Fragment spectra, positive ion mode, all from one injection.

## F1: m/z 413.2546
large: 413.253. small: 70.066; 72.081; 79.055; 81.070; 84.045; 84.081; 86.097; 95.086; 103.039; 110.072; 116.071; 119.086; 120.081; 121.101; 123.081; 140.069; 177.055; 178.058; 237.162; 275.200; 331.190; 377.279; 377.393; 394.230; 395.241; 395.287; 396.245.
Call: Ion formula probably C23H33N4O3+. This ion alone may not settle the call. Confidence 0.51. RT = 182 s.
Fragment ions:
- 413.253 = C23H33N4O3+ (precursor)
- 331.190 = C18H25N3O3+•
- 275.200 = C18H27O2+
- 237.162 = C13H21N2O2+
- 177.055 = C10H9O3+
- 140.069 = C5H8N4O+•
- 123.081 = C8H11O+
- 121.101 = C9H13+
- 120.081 = C8H10N+
- 119.086 = C9H11+
- 116.071 = C5H10NO2+
- 110.072 = C5H8N3+
- 103.039 = C4H7O3+
- 95.086 = C7H11+
- 86.097 = C5H12N+
- 84.081 = C5H10N+
- 84.045 = C4H6NO+
- 81.070 = C6H9+
- 79.055 = C6H7+
- 72.081 = C4H10N+
- 70.066 = C4H8N+

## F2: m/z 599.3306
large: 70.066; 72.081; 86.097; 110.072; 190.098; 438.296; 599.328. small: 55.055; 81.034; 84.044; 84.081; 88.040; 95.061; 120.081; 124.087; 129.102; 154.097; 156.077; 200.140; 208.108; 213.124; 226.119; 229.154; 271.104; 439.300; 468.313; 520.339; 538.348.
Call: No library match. Formula: undetermined. Fragments with one fitting formula: 120.081 C8H10N+, 95.061 C5H7N2+, 86.097 C5H12N+, 84.081 C5H10N+, 84.044 C4H6NO+, 72.081 C4H10N+, 70.066 C4H8N+, 55.055 C4H7+. Possible markers: 120.081 (phenylalanine immonium), 86.097 (leucine or isoleucine immonium), 70.066 (proline immonium). RT = 181 s

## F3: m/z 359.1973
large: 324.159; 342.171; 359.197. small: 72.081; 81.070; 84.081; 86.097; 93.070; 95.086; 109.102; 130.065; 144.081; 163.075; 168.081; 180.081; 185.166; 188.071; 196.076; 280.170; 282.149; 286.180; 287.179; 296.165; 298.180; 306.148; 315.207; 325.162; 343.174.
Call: Ion C20H27N2O4+, likely [M+H]+ of C20H26N2O4; structure open. Confidence 0.80. RT = 180 s.
Candidates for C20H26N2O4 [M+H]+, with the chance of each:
- O=C(O)CCCCCCCC1NC(C(=O)O)Cc2c1[nH]c1ccccc21 (in silico) 0.17
- other 0.83
Fragment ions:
- 359.197 = C20H27N2O4+ (precursor)
- 342.171 = C20H24NO4+
- 324.159 = C20H22NO3+
- 315.207 = C19H27N2O2+
- 306.148 = C20H20NO2+
- 298.180 = C19H24NO2+
- 296.165 = C19H22NO2+
- 286.180 = C18H24NO2+
- 282.149 = C18H20NO2+
- 280.170 = C19H22NO+
- 196.076 = C13H10NO+
- 188.071 = C11H10NO2+
- 185.166 = C10H21N2O+
- 180.081 = C13H10N+
- 168.081 = C12H10N+
- 163.075 = C10H11O2+
- 144.081 = C10H10N+
- 130.065 = C9H8N+
- 109.102 = C8H13+
- 95.086 = C7H11+
- 93.070 = C7H9+
- 86.097 = C5H12N+
- 72.081 = C4H10N+

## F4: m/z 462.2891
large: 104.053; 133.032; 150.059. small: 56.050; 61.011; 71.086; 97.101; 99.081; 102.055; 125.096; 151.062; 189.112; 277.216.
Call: Ion formula probably C23H44NO6S+. Confidence 0.72. RT = 177 s.
Fragment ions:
- 150.059 = C5H12NO2S+
- 133.032 = C5H9O2S+
- 125.096 = C8H13O+
- 104.053 = C4H10NS+
- 102.055 = C4H8NO2+
- 97.101 = C7H13+
- 56.050 = C3H6N+

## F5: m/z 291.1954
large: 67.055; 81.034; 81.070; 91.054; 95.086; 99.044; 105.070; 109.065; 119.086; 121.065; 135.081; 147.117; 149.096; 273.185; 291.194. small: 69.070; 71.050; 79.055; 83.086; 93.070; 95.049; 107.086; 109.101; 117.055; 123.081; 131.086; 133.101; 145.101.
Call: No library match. Formula: undetermined. Neutral losses: H2O to 273.185. Fragments with one fitting formula: 147.117 C11H15+, 145.101 C11H13+, 133.101 C10H13+, 131.086 C10H11+, 119.086 C9H11+, 117.055 C5H9O3+, 109.101 C8H13+, 107.086 C8H11+, 105.070 C8H9+, 95.086 C7H11+, 93.070 C7H9+, 91.054 C7H7+, 83.086 C6H11+, 81.070 C6H9+, 79.055 C6H7+, 69.070 C5H9+, 67.055 C5H7+. Possible markers: 91.054 (benzyl or tropylium). RT = 177 s

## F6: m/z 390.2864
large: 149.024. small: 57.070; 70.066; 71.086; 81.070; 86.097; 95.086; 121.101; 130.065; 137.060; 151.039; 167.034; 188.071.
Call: Ion formula probably C20H40NO6+. A better scan would help confirm this. Confidence 0.54. RT = 178 s.
Fragment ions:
- 167.034 = C8H7O4+
- 149.024 = C8H5O3+
- 137.060 = C8H9O2+
- 71.086 = C5H11+
- 57.070 = C4H9+

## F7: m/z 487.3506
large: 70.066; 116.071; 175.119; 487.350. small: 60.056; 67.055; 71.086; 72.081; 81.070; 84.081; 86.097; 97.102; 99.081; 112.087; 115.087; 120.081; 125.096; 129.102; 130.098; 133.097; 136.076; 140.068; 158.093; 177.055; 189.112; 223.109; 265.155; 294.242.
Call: [M+Na]+ of C27H48N2O4; probably 1,3-diaminopropane-CA, CC(CCC(=O)NCCCN)C1CCC2C3C(O)CC4CC(O)CCC4(C)C3CC(O)C12C or a near isomer. Likely class: Steroids and steroid derivatives. This ion alone may not settle the call. Confidence 0.71. RT = 179 s.
Fragment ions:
- 487.350 = C27H48N2NaO4+ (precursor)
- 189.112 = C9H17O4+
- 177.055 = C10H9O3+
- 140.068 = C5H11NNaO2+
- 136.076 = C8H10NO+
- 133.097 = C5H13N2O2+
- 129.102 = C6H13N2O+
- 125.096 = C8H13O+
- 120.081 = C8H10N+
- 116.071 = C5H10NO2+
- 115.087 = C5H11N2O+
- 99.081 = C6H11O+
- 97.102 = C7H13+
- 86.097 = C5H12N+
- 84.081 = C5H10N+
- 81.070 = C6H9+
- 72.081 = C4H10N+
- 71.086 = C5H11+
- 70.066 = C4H8N+
- 67.055 = C5H7+

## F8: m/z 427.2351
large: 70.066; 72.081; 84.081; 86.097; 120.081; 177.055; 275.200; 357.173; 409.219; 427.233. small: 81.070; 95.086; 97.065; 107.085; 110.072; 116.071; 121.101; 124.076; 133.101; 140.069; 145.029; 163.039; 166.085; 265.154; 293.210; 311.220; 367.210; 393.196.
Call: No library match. Ranked ion formulas (unconfirmed): C23H31N4O4+ 0.08. Fragments with one fitting formula: 133.101 C10H13+, 120.081 C8H10N+, 116.071 C5H10NO2+, 107.085 C8H11+, 97.065 C6H9O+, 95.086 C7H11+, 86.097 C5H12N+, 84.081 C5H10N+, 81.070 C6H9+, 72.081 C4H10N+, 70.066 C4H8N+. Possible markers: 120.081 (phenylalanine immonium), 86.097 (leucine or isoleucine immonium), 84.081 (lysine or pipecolate immonium). RT = 178 s

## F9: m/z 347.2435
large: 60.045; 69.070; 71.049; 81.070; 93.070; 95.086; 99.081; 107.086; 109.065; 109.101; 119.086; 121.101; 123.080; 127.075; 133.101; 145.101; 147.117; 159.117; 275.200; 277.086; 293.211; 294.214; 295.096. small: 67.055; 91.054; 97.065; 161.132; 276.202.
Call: A weak lead: FA 18:1;O4, C18H34O6, [M+H]+. Confidence 0.51. RT = 183 s.
Fragment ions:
- 293.211 = C18H29O3+
- 275.200 = C18H27O2+
- 161.132 = C12H17+
- 159.117 = C12H15+
- 147.117 = C11H15+
- 145.101 = C11H13+
- 133.101 = C10H13+
- 127.075 = C7H11O2+
- 123.080 = C8H11O+
- 121.101 = C9H13+
- 119.086 = C9H11+
- 109.101 = C8H13+
- 109.065 = C7H9O+
- 107.086 = C8H11+
- 99.081 = C6H11O+
- 97.065 = C6H9O+
- 95.086 = C7H11+
- 93.070 = C7H9+
- 91.054 = C7H7+
- 81.070 = C6H9+
- 71.049 = C4H7O+
- 69.070 = C5H9+
- 67.055 = C5H7+

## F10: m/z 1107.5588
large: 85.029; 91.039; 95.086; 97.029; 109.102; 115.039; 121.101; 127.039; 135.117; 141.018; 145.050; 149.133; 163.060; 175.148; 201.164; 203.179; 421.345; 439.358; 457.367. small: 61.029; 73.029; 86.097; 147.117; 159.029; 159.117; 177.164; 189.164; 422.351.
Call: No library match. Formula: undetermined. Fragments with one fitting formula: 159.117 C12H15+, 149.133 C11H17+, 147.117 C11H15+, 135.117 C10H15+, 121.101 C9H13+, 115.039 C5H7O3+, 109.102 C8H13+, 95.086 C7H11+, 91.039 C3H7O3+, 86.097 C5H12N+, 85.029 C4H5O2+, 73.029 C3H5O2+, 61.029 C2H5O2+. Possible markers: 86.097 (leucine or isoleucine immonium). RT = 182 s

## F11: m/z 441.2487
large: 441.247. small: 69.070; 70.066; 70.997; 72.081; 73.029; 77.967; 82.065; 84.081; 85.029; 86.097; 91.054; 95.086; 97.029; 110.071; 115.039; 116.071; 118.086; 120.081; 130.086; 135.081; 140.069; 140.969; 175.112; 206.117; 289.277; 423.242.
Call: Ion formula probably C24H33N4O4+. A better scan would help confirm this. Confidence 0.73. RT = 176 s.
Fragment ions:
- 441.247 = C24H33N4O4+ (precursor)
- 423.242 = C24H31N4O3+
- 206.117 = C12H16NO2+
- 175.112 = C12H15O+
- 140.069 = C5H8N4O+•
- 135.081 = C9H11O+
- 130.086 = C6H12NO2+
- 120.081 = C8H10N+
- 118.086 = C5H12NO2+
- 116.071 = C5H10NO2+
- 115.039 = C5H7O3+
- 110.071 = C5H8N3+
- 97.029 = C5H5O2+
- 95.086 = C7H11+
- 91.054 = C7H7+
- 86.097 = C5H12N+
- 85.029 = C4H5O2+
- 84.081 = C5H10N+
- 82.065 = C5H8N+
- 73.029 = C3H5O2+
- 72.081 = C4H10N+
- 70.066 = C4H8N+
- 69.070 = C5H9+

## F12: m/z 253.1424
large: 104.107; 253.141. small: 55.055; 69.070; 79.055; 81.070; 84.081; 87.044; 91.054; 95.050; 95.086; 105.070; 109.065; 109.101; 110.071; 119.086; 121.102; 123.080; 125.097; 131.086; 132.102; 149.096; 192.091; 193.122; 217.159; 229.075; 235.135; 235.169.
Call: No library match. Formula: undetermined. Neutral losses: C2H4O2 to 193.122. Fragments with one fitting formula: 131.086 C10H11+, 121.102 C9H13+, 119.086 C9H11+, 109.101 C8H13+, 105.070 C8H9+, 104.107 C5H14NO+, 95.086 C7H11+, 91.054 C7H7+, 87.044 C4H7O2+, 84.081 C5H10N+, 81.070 C6H9+, 79.055 C6H7+, 69.070 C5H9+, 55.055 C4H7+. Possible markers: 104.107 (choline). RT = 177 s

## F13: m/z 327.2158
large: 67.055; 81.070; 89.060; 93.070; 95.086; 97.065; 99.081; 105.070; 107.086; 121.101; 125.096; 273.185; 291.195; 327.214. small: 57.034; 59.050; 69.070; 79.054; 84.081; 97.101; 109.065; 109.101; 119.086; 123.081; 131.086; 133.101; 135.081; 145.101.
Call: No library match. Formula: undetermined. Neutral losses: 2 H2O to 291.195, 3 H2O to 273.185. Fragments with one fitting formula: 145.101 C11H13+, 133.101 C10H13+, 131.086 C10H11+, 121.101 C9H13+, 119.086 C9H11+, 109.101 C8H13+, 107.086 C8H11+, 105.070 C8H9+, 97.101 C7H13+, 95.086 C7H11+, 93.070 C7H9+, 89.060 C4H9O2+, 84.081 C5H10N+, 81.070 C6H9+, 79.054 C6H7+, 69.070 C5H9+, 67.055 C5H7+, 59.050 C3H7O+, 57.034 C3H5O+. Possible markers: 89.060 (polyethylene glycol unit), 84.081 (lysine or pipecolate immonium). RT = 184 s

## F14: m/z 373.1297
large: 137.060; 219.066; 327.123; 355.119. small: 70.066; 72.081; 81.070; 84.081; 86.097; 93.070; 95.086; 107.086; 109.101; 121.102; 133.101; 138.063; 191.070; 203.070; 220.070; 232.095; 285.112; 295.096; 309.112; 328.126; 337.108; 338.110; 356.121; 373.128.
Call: Ion C20H21O7+, likely [M+H]+ of C20H20O7; structure open. Confidence 0.84. RT = 179 s.
Fragment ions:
- 373.128 = C20H21O7+ (precursor)
- 355.119 = C20H19O6+
- 337.108 = C20H17O5+
- 327.123 = C19H19O5+
- 309.112 = C19H17O4+
- 295.096 = C18H15O4+
- 285.112 = C17H17O4+
- 219.066 = C12H11O4+
- 203.070 = C12H11O3+
- 191.070 = C11H11O3+
- 137.060 = C8H9O2+
- 109.101 = C8H13+
- 107.086 = C8H11+
- 95.086 = C7H11+
- 81.070 = C6H9+

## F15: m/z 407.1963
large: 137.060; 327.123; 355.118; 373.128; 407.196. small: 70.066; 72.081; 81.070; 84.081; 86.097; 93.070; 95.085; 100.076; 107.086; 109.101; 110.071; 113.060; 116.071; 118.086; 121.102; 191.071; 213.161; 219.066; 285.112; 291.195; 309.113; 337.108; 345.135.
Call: Ion formula probably C22H28N2NaO4+. This ion alone may not settle the call. Confidence 0.54. RT = 180 s.
Fragment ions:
- 407.196 = C22H28N2NaO4+ (precursor)
- 309.113 = C19H17O4+
- 285.112 = C17H17O4+
- 219.066 = C12H11O4+
- 191.071 = C11H11O3+
- 137.060 = C8H9O2+
- 121.102 = C9H13+
- 118.086 = C5H12NO2+
- 116.071 = C5H10NO2+
- 113.060 = C6H9O2+
- 109.101 = C8H13+
- 107.086 = C8H11+
- 100.076 = C5H10NO+
- 95.085 = C7H11+
- 93.070 = C7H9+
- 86.097 = C5H12N+
- 84.081 = C5H10N+
- 81.070 = C6H9+
- 72.081 = C4H10N+
- 70.066 = C4H8N+

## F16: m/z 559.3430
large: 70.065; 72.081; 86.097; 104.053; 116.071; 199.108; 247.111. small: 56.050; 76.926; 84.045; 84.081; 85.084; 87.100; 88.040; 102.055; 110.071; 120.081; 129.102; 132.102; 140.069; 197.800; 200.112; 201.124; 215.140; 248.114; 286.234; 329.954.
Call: Ion formula probably C25H47N6O8+. The call may need more than this one scan. Confidence 0.60. RT = 178 s.
Fragment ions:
- 247.111 = C18H15O+
- 215.140 = C10H19N2O3+
- 201.124 = C9H17N2O3+
- 199.108 = C9H15N2O3+
- 140.069 = C5H8N4O+•
- 129.102 = C6H13N2O+
- 120.081 = C8H10N+
- 116.071 = C5H10NO2+
- 110.071 = C5H8N3+
- 86.097 = C5H12N+
- 84.081 = C5H10N+
- 84.045 = C4H6NO+
- 72.081 = C4H10N+
- 70.065 = C4H8N+
- 56.050 = C3H6N+

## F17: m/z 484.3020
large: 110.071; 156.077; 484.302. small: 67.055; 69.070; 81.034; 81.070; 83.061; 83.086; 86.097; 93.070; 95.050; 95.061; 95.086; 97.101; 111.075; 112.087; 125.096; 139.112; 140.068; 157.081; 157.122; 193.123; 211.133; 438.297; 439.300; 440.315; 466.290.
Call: Ion C24H42N3O7+, likely [M+H]+ of C24H41N3O7; structure open. Likely class: Carboxylic acids and derivatives. Confidence 0.79. RT = 184 s.
Candidates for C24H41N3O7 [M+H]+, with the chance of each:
- CC(CCCCCCCCCC(=O)NC(Cc1cnc[nH]1)C(=O)O)OC1OC(C)C(O)CC1O (in silico) 0.11
- other 0.89
Fragment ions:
- 484.302 = C24H42N3O7+ (precursor)
- 438.297 = C23H40N3O5+
- 211.133 = C12H19O3+
- 193.123 = C12H17O2+
- 157.122 = C9H17O2+
- 156.077 = C6H10N3O2+
- 112.087 = C5H10N3+
- 110.071 = C5H8N3+
- 97.101 = C7H13+
- 95.061 = C5H7N2+
- 83.086 = C6H11+
- 81.070 = C6H9+
- 81.034 = C5H5O+

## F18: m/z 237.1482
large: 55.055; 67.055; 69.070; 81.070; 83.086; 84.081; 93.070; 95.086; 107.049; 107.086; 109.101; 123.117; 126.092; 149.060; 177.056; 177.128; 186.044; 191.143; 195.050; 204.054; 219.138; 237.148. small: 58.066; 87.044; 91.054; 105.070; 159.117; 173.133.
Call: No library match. Formula: undetermined. Neutral losses: H2O to 219.138, CH2O2 to 191.143, C2H4O2 to 177.128, CH2O2 + H2O to 173.133. Fragments with one fitting formula: 173.133 C13H17+, 159.117 C12H15+, 123.117 C9H15+, 109.101 C8H13+, 107.086 C8H11+, 105.070 C8H9+, 95.086 C7H11+, 93.070 C7H9+, 91.054 C7H7+, 87.044 C4H7O2+, 84.081 C5H10N+, 83.086 C6H11+, 81.070 C6H9+, 69.070 C5H9+, 67.055 C5H7+, 58.066 C3H8N+, 55.055 C4H7+. Possible markers: 84.081 (lysine or pipecolate immonium). RT = 182 s

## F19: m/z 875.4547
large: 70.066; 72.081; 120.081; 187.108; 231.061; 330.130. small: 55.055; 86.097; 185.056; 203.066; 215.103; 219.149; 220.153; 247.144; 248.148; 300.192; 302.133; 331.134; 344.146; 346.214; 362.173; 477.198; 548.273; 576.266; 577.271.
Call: Ion C41H63N8O13+, likely [M+H]+ of C41H62N8O13; structure open. Likely class: Polypeptides. A better scan would help confirm this. Confidence 0.88. RT = 180 s.
Fragment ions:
- 247.144 = C14H19N2O2+
- 219.149 = C13H19N2O+
- 203.066 = C7H11N2O5+
- 187.108 = C8H15N2O3+
- 120.081 = C8H10N+
- 86.097 = C5H12N+
- 72.081 = C4H10N+
- 70.066 = C4H8N+
- 55.055 = C4H7+

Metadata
Organism or sample type: Mus musculus
MS platform: Q Exactive
Method: C18 UHPLC, Q Exactive, positive mode
Material: feces
Strain: C57BL/6N
Data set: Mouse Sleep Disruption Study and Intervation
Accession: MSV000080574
